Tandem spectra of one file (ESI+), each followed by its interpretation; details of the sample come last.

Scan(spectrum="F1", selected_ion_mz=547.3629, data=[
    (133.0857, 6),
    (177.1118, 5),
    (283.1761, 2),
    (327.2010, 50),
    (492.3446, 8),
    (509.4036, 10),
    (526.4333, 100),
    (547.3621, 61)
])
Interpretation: Tentative composition C27H56KO8+. This ion alone may not settle the call. RT 113 s.

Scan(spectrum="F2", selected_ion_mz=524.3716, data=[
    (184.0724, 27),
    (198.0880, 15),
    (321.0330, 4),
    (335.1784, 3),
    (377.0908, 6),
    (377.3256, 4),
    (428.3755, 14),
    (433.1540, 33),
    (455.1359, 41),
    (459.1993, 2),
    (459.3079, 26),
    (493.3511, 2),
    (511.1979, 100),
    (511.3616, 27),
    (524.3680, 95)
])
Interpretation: Composition C26H55NO7P+; not identified further. RT 130 s.

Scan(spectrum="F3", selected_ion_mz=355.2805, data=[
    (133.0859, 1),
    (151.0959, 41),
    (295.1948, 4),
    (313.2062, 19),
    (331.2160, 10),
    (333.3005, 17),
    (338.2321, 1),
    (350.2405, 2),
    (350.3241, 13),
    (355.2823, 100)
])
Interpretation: Tentative composition C19H40NaO4+. RT 132 s.

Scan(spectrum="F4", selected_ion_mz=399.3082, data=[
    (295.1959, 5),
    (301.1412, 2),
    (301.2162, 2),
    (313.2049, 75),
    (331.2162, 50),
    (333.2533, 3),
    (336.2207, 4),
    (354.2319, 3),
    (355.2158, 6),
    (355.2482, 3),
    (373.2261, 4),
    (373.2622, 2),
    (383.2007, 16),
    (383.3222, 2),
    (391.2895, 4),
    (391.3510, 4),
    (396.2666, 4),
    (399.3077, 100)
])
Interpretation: Tentative composition C21H44NaO5+. This ion alone may not settle the call. Some main peaks are unassigned, so the spectrum may be mixed. RT 135 s.

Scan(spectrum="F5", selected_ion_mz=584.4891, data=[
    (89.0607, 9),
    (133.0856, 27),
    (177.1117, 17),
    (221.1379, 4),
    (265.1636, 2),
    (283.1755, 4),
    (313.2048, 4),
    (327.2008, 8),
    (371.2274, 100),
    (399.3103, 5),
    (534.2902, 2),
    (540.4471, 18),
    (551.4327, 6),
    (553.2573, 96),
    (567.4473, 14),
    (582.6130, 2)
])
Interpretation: Tentative composition C34H66NO6+. This spectrum alone may not be enough to confirm it. RT 136 s.

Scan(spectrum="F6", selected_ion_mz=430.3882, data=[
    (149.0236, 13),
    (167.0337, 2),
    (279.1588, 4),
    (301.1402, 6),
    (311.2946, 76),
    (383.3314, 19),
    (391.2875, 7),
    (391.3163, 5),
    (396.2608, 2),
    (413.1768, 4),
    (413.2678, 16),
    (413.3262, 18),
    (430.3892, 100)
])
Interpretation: Ranked ion formulas (unconfirmed): C25H52NO4+, score 0.16. RT 147 s.

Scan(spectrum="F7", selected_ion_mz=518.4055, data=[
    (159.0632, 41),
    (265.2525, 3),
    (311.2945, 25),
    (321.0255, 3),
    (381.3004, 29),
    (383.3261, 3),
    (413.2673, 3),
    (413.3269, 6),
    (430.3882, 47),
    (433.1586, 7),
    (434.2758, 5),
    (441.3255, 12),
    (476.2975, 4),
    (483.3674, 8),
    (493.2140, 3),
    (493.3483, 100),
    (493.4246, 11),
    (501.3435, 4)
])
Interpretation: Tentative composition C26H57NNaO7+. This ion alone may not settle the call. RT 148 s.

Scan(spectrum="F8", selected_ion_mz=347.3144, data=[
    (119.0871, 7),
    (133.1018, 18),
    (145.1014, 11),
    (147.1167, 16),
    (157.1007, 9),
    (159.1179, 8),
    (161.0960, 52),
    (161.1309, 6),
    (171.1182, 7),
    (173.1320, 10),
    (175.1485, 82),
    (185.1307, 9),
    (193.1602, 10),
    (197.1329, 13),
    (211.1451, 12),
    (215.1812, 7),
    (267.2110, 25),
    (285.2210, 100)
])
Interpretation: Tentative composition C20H43O4+. A better scan would help confirm this. RT 155 s.

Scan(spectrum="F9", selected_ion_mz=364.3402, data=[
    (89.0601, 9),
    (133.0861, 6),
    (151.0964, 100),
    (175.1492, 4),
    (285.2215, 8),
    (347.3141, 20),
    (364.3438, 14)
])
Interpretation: Likely 2-[2-(2-tetradecoxyethoxy)ethoxy]ethanol, CCCCCCCCCCCCCCOCCOCCOCCO or a close isomer (C20H42O4, [M+NH4]+). Class: Organooxygen compounds. Confidence 0.71. RT 155 s.
Peaks: 151.0964 = C6H15O4+; 347.3141 = C20H43O4+ loss of NH3; 364.3438 = precursor
Candidates for C20H42O4 [M+NH4]+, with the chance of each: 2-[2-(2-tetradecoxyethoxy)ethoxy]ethanol, CCCCCCCCCCCCCCOCCOCCOCCO (0.71); other (0.29)

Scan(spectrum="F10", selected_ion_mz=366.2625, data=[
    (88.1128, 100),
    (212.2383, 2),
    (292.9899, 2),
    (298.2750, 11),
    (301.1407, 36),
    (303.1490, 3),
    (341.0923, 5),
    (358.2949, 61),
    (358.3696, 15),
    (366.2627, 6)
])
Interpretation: Tentative composition C21H36NO4+. A better scan would help confirm this. Some main peaks are unassigned, so the spectrum may be mixed. RT 167 s.

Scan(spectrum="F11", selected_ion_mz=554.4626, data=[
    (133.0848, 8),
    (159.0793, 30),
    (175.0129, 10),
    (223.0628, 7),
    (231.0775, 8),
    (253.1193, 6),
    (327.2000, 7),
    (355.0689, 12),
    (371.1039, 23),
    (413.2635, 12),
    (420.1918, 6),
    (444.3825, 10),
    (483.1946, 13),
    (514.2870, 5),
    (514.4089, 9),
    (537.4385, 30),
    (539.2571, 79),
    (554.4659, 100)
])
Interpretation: Tentative composition C29H64NO8+. This spectrum alone may not be enough to confirm it. RT 175 s.

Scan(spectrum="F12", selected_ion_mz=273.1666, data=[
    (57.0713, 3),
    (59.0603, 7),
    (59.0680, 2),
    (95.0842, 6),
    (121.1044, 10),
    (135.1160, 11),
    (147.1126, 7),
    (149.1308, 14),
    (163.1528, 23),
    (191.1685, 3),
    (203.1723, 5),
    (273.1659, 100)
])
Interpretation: By mass alone: 135.1160 C10H15+, 59.0603 C2H7N2+. RT 179 s.

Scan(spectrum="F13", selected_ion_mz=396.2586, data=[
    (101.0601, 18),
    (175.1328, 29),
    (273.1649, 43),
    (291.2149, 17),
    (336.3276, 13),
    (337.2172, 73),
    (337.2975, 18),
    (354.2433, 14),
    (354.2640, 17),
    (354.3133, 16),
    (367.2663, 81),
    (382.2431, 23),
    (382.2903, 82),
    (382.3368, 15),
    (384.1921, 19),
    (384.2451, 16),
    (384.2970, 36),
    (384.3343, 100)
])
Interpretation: By mass alone: 101.0601 C5H9O2+. RT 180 s.

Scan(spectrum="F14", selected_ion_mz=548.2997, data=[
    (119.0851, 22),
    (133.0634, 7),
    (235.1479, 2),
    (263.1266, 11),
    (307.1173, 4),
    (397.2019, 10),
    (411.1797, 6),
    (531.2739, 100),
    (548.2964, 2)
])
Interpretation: C33H42NO6+; most likely C33H38O6 as [M+NH4]+. No structure assigned. Confidence 0.90. RT 180 s.
Peaks: 119.0851 = C9H11+; 263.1266 = C15H19O4+; 397.2019 = C24H29O5+; 411.1797 = C24H27O6+; 531.2739 = C33H39O6+ loss of NH3; 548.2964 = precursor

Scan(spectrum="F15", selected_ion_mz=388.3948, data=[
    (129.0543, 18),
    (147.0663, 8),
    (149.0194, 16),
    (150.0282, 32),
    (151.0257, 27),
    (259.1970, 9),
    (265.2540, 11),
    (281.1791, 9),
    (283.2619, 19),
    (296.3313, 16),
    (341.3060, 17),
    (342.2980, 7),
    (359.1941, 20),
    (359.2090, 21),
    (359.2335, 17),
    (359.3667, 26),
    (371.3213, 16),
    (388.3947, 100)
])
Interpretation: Tentative composition C27H50N+. Some main peaks are unassigned, so the spectrum may be mixed. RT 182 s.

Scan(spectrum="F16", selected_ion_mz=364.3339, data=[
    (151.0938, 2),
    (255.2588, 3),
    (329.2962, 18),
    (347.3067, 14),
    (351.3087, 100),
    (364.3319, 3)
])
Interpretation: Tentative composition C20H44NO4+. What was isolated is the M+2 isotope of that ion. RT 187 s.

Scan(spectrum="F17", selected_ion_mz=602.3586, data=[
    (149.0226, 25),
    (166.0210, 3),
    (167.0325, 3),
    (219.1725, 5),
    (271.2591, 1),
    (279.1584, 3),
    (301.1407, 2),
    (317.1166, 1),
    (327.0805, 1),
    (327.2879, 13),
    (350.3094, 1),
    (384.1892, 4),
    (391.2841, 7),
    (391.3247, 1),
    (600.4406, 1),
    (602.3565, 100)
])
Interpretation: [M+Na]+ of C34H49N3O5, probably Cn1c(=O)n(Cc2cc(C(C)(C)C)c(O)c(C(C)(C)C)c2)c(=O)n(Cc2cc(C(C)(C)C)c(O)c(C(C)(C)C)c2)c1=O. A better scan would help confirm this. Confidence 0.71. RT 190 s.
Peaks: 149.0226 = C8H5O3+; 167.0325 = C6H5N3O3+•; 219.1725 = C13H24NaO+; 279.1584 = C16H23O4+; 301.1407 = C16H22NaO4+; 384.1892 = C19H27N3NaO4+; 391.2841 = C24H39O4+; 602.3565 = precursor
Candidates for C34H49N3O5 [M+Na]+, with the chance of each: Cn1c(=O)n(Cc2cc(C(C)(C)C)c(O)c(C(C)(C)C)c2)c(=O)n(Cc2cc(C(C)(C)C)c(O)c(C(C)(C)C)c2)c1=O (0.71); other (0.29)

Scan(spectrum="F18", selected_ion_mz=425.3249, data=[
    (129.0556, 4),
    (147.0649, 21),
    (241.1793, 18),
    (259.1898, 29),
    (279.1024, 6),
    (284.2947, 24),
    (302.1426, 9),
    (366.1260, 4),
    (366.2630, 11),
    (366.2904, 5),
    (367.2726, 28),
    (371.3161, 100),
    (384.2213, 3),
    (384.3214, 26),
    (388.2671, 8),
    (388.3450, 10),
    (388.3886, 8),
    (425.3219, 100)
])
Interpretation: Ranked ion formulas (unconfirmed): C25H45O5+, score 0.22. RT 203 s.

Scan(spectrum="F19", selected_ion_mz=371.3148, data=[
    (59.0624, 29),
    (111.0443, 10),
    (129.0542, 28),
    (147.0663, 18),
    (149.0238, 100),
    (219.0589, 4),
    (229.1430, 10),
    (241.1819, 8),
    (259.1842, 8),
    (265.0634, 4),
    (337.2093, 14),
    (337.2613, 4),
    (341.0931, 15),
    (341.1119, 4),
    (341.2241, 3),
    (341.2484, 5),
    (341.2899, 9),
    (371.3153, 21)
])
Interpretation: Tentative composition C22H43O4+. A better scan would help confirm this. RT 205 s.

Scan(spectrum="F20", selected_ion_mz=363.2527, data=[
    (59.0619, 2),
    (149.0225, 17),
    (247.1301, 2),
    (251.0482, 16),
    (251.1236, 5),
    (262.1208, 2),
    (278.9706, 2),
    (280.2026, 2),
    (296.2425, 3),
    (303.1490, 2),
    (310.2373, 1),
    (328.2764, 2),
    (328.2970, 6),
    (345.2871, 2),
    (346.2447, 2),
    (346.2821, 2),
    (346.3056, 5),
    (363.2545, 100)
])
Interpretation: [M+H]+ of C22H34O4; a weak lead is Diheptyl phthalate, CCCCCCCOC(=O)c1ccccc1C(=O)OCCCCCCC or something close to it. RT 208 s.

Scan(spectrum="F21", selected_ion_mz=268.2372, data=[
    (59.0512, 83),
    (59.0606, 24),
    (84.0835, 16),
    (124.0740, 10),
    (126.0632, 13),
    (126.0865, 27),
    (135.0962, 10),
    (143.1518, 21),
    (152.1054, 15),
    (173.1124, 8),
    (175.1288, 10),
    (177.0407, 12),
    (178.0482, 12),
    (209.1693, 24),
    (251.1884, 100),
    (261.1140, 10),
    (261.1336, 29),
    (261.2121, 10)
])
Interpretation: By mass alone: 59.0606 C2H7N2+. RT 215 s.

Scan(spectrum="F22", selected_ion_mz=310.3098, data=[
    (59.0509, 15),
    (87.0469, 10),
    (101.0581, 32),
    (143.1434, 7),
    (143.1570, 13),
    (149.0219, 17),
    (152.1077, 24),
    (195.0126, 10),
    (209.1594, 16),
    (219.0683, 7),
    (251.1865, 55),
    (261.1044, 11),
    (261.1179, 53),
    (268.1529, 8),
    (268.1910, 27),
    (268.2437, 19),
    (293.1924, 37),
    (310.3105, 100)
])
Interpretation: By mass alone: 143.1434 C9H19O+. RT 215 s.

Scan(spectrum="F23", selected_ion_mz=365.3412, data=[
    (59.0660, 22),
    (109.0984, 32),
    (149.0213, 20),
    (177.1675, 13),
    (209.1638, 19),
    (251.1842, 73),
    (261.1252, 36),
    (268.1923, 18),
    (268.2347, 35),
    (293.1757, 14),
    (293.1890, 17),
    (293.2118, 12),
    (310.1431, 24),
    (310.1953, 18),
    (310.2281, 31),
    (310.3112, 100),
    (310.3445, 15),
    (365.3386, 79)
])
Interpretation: Unassigned. RT 215 s.

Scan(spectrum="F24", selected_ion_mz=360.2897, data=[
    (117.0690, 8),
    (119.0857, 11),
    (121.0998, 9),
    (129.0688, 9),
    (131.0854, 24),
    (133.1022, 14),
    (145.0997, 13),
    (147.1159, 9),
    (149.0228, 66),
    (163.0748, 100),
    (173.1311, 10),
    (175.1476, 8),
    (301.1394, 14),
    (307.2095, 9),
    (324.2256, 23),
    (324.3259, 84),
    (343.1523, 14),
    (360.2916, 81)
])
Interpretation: By mass alone: 147.1159 C11H15+, 131.0854 C10H11+, 119.0857 C9H11+, 117.0690 C9H9+. RT 226 s.

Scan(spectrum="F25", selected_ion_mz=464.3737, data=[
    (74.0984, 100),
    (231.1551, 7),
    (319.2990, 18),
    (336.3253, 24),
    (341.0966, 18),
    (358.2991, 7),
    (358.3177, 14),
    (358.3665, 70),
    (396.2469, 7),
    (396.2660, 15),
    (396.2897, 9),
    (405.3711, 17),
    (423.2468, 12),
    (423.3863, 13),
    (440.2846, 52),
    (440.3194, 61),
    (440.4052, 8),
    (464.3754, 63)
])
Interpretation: Composition C28H50NO4+; not identified further. A better scan would help confirm this. Some main peaks are unassigned, so the spectrum may be mixed. RT 228 s.

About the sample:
Species: Mus musculus
Genotype: ABCA1/ABCG1 double knockout, macrophage specific (LysM Cre)
Sex: female
Material: retinal tissue
Time: 1 year old
Method: QTOF positive mode
Title: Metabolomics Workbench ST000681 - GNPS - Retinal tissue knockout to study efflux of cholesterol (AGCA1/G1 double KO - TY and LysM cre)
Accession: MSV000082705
